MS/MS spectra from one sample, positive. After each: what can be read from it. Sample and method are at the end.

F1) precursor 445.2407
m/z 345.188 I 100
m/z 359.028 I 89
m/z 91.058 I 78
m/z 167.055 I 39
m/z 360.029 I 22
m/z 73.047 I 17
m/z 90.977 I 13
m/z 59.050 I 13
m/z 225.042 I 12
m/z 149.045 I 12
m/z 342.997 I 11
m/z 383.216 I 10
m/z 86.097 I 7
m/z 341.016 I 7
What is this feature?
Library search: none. No confident formula. Low-mass fragments fit 149.045 C5H9O5+, 86.097 C5H12N+, 59.050 C3H7O+. Retention time: 3360 s.

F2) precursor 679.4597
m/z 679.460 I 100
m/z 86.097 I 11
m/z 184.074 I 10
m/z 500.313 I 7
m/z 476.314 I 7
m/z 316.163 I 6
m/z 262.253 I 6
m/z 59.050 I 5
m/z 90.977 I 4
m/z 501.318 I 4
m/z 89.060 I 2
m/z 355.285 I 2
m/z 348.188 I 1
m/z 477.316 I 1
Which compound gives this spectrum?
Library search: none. No confident formula. Low-mass fragments fit 89.060 C4H9O2+, 86.097 C5H12N+, 59.050 C3H7O+. Retention time: 3375 s.

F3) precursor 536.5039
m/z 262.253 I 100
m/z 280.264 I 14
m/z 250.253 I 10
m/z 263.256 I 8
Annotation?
Tentatively the lipid Cer 34:2;O2 (C34H65NO3, [M+H]+). Retention time: 3377 s.
Assigned peaks: 280.264 C18H34NO+ | 262.253 C18H32N+ | 250.253 C17H32N+

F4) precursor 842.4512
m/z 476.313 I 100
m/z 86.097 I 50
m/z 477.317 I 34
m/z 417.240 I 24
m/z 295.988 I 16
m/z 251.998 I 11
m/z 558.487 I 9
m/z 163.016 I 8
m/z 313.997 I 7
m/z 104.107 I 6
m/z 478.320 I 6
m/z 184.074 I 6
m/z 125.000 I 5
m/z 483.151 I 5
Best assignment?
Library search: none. No confident formula. Low-mass fragments fit 104.107 C5H14NO+, 86.097 C5H12N+. Retention time: 3367 s.

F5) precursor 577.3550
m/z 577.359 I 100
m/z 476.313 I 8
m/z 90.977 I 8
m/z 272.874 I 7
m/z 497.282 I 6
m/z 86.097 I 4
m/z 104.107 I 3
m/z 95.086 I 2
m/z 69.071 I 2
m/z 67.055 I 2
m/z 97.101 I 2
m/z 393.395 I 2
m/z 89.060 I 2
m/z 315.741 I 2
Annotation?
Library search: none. No confident formula. Low-mass fragments fit 104.107 C5H14NO+, 97.101 C7H13+, 95.086 C7H11+, 89.060 C4H9O2+, 86.097 C5H12N+, 69.071 C5H9+, 67.055 C5H7+. Retention time: 3378 s.

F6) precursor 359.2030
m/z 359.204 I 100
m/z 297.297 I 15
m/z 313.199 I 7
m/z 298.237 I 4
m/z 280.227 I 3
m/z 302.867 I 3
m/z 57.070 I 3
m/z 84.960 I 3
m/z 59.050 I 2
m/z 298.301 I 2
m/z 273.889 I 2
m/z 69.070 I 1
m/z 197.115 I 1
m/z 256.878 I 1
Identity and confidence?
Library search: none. No confident formula. Mass differences fit CH2O2 to 313.199. Low-mass fragments fit 69.070 C5H9+, 59.050 C3H7O+, 57.070 C4H9+. Retention time: 3364 s.

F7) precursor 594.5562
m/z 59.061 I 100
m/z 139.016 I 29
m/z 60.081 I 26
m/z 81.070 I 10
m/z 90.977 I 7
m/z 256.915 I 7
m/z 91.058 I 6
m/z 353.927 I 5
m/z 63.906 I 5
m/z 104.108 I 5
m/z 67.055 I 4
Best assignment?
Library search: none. Formula candidates: C36H72N3O3+ 0.29. Low-mass fragments fit 81.070 C6H9+, 60.081 C3H10N+, 59.061 C2H7N2+. Retention time: 3365 s.

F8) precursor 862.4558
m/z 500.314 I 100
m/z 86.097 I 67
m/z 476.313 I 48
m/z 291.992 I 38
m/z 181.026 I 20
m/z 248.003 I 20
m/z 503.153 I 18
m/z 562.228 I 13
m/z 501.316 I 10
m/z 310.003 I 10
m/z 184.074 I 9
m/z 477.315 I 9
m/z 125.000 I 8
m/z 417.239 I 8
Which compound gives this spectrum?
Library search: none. No confident formula. Low-mass fragments fit 86.097 C5H12N+. Retention time: 3379 s.

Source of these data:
Organism or sample type: Bathymodiolus azoricus
Mass spectrometer: Q Exactive
Preparation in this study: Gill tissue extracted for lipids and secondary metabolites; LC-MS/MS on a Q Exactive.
Material: gill tissue
Study: Bathymodiolus comp
